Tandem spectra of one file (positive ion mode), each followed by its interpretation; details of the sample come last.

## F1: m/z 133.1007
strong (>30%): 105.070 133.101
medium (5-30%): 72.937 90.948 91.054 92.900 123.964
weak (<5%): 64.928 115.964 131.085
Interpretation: Mass differences fit C2H4 to 105.070, C3H6 to 91.054. The ion is C10H13+. A better scan would help confirm this. (p = 0.98). Eluted at 277 s.
Chance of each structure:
4-tert-Butylphenol, CC(C)(C)c1ccc(O)cc1 as [M+H-H2O]+: 16%
Cuminyl alcohol, CC(C)c1ccc(CO)cc1 as [M+H-H2O]+: 5%
2-Methyl-1-phenylpropan-2-ol, CC(C)(O)Cc1ccccc1 as [M+H-H2O]+: 5%
Dicyclopentadiene, C1=CC2C3C=CC(C3)C2C1 as [M+H]+: 4%
not listed: 70%

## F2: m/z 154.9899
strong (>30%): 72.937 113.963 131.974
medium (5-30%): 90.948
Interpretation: Likely inorganic or metal-containing ion. (p = 0.80). Eluted at 279 s.

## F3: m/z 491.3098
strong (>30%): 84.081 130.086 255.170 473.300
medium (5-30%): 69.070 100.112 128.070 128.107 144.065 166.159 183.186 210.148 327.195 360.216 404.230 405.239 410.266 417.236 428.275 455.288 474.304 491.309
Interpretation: Mass differences fit H2O to 473.300. Tentative composition C27H43N2O6+. (p = 0.77). Eluted at 279 s.

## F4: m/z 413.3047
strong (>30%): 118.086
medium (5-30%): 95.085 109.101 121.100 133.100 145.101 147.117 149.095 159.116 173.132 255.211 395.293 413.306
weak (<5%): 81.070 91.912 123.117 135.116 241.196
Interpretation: The ion is C27H41O3+. A better scan would help confirm this. Eluted at 279 s.

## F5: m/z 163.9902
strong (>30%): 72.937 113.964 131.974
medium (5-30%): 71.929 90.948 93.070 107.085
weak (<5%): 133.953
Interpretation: Likely inorganic or metal-containing ion. (p = 0.80). Eluted at 280 s.

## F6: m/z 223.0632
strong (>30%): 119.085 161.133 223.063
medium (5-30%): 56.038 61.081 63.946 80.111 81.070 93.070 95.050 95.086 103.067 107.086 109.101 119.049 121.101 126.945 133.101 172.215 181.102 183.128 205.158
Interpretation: Likely inorganic or metal-containing ion. A better scan would help confirm this. (p = 0.78). Eluted at 283 s.

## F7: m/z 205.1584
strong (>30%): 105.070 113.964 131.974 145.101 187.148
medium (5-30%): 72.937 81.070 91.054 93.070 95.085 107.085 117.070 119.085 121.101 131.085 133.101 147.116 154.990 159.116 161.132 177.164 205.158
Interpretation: Mass differences fit H2O to 187.148, C2H6O to 159.116. The ion is C14H21O+. (p = 0.99). Eluted at 284 s.
Chance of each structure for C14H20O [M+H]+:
2-Benzylidene-1-heptanol, CCCCCC(=Cc1ccccc1)CO: 12%
not listed: 88%

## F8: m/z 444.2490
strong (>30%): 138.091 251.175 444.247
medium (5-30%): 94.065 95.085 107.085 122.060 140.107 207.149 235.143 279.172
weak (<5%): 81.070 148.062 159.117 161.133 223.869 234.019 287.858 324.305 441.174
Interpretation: Low-mass fragments fit 140.107 C8H14NO+, 138.091 C8H12NO+, 122.060 C7H8NO+, 107.085 C8H11+, 95.085 C7H11+. Ranked ion formulas (unconfirmed): C24H34N3O5+ 0.72. The first would be C24H33N3O5 as [M+H]+. Eluted at 284 s.

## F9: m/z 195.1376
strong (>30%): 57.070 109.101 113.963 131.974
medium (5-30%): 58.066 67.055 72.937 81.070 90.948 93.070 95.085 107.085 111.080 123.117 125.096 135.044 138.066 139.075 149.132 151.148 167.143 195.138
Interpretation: Mass differences fit CO to 167.143, CH2O2 to 149.132, C4H8 to 139.075. C12H19O2+; most likely C12H18O2 as [M+H]+. No structure assigned. (p = 0.73). Eluted at 287 s.

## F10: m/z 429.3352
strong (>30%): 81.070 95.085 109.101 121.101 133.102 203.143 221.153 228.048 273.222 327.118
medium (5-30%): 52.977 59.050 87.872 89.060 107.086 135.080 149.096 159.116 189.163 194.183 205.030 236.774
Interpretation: Tentative composition C28H45O3+. (p = 0.81). Eluted at 288 s.

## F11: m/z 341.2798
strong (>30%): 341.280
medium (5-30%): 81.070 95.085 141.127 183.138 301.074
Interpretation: Tentative composition C19H37N2O3+. (p = 0.64). Eluted at 288 s.
Chance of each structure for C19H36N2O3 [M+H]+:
CCCC(CCC)C(=O)CCC(=O)NCCC(C)(N)C(=O)C(C)C: 22%
not listed: 78%

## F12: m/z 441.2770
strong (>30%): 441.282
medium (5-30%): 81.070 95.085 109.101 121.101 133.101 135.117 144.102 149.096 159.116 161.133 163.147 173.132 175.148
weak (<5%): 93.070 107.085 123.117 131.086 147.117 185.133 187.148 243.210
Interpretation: Low-mass fragments fit 149.096 C10H13O+, 144.102 C7H14NO2+, 135.117 C10H15+, 121.101 C9H13+, 95.085 C7H11+. Ranked ion formulas (unconfirmed): C23H41N2O4S+ 0.59. The first would be C23H40N2O4S as [M+H]+. Eluted at 296 s.

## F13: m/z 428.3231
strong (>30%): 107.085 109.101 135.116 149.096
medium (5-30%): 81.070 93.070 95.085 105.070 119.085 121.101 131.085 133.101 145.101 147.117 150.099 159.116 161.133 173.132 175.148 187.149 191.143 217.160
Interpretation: Tentative composition C28H43O3+. What was isolated is the M+1 isotope of that ion. (p = 0.72). Eluted at 297 s.

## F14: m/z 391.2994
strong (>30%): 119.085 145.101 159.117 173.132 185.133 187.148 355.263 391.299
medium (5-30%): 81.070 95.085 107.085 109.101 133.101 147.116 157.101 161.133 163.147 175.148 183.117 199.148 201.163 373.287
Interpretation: Tentative composition C28H39O+. (p = 0.72). Eluted at 298 s.

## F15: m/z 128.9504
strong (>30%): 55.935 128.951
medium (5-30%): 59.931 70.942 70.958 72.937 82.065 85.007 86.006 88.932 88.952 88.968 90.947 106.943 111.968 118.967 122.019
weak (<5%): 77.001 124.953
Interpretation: Likely inorganic or metal-containing ion. (p = 0.80). Eluted at 300 s.

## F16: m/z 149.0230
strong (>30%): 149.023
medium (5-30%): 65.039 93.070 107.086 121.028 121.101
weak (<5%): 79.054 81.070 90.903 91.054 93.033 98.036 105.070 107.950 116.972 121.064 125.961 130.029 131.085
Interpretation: Mass differences fit CO to 121.028. The ion is C8H5O3+. Eluted at 300 s.

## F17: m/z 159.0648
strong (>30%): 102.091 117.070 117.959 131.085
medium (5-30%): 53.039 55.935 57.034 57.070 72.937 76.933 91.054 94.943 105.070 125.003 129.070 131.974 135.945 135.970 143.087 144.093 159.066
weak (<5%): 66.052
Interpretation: Likely inorganic or metal-containing ion. A better scan would help confirm this. (p = 0.78). Eluted at 301 s.

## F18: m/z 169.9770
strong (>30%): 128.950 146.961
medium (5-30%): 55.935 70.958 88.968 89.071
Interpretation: Likely inorganic or metal-containing ion. (p = 0.80). Eluted at 301 s.

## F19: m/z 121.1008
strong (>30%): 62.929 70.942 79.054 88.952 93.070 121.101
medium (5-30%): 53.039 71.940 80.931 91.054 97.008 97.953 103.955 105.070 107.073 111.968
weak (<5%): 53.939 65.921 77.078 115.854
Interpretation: Mass differences fit C2H4 to 93.070, C3H6 to 79.054. The ion is C9H13+. May be an in-source fragment. Some main peaks are unassigned, so the spectrum may be mixed. Eluted at 304 s.

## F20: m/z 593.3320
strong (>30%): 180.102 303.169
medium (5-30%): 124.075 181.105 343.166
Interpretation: Tentatively Urobilinogen, CCC1=C(C)C(Cc2[nH]c(Cc3[nH]c(CC4NC(=O)C(C)=C4CC)c(C)c3CCC(=O)O)c(CCC(=O)O)c2C)NC1=O (C33H44N4O6, [M+H]+). (p = 0.69). Eluted at 305 s.
Chance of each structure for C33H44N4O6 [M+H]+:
Urobilinogen, CCC1=C(C)C(Cc2[nH]c(Cc3[nH]c(CC4NC(=O)C(C)=C4CC)c(C)c3CCC(=O)O)c(CCC(=O)O)c2C)NC1=O: 69%
CCC1=C(C)C(Cc2[nH]c(Cc3[nH]c(CC4NC(=O)C(CC)=C4C)c(C)c3CCC(=O)O)c(CCC(=O)O)c2C)NC1=O: 6%
not listed: 25%

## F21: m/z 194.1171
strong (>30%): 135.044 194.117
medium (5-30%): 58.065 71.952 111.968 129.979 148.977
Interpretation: Mass differences fit C3H9N to 135.044. [M]+ of C11H16NO2; a weak lead is (4-carboxyphenyl)methyl-trimethylazanium, C[N+](C)(C)Cc1ccc(C(=O)O)cc1 or something close to it. (p = 0.52). Eluted at 305 s.
Chance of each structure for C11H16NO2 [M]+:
(4-carboxyphenyl)methyl-trimethylazanium, C[N+](C)(C)Cc1ccc(C(=O)O)cc1: 49%
(3-carboxyphenyl)methyl-trimethylazanium, C[N+](C)(C)Cc1cccc(C(=O)O)c1: 6%
not listed: 45%

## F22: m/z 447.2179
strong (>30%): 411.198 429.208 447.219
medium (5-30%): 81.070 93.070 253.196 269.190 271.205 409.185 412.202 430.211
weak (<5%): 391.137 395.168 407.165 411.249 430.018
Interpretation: Mass differences fit H2O to 429.208, 2 H2O to 411.198. Low-mass fragments fit 93.070 C7H9+, 81.070 C6H9+. Ranked ion formulas (unconfirmed): C25H35O5S+ 0.14; C23H29F2N4O3+ 0.11. Eluted at 309 s.

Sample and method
Species: Mus musculus
Instrument: Q Exactive
Time: necropsy
Treatment: BBS (control)
Extract: methanol-water (1:1)
Latitude and longitude as deposited: 42.06 N, 87.67 W
Strain: C57BL/6N
Sleep: ad libitum
Material: stool
Method: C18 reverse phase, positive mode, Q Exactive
Title: ONR Primary - Stool
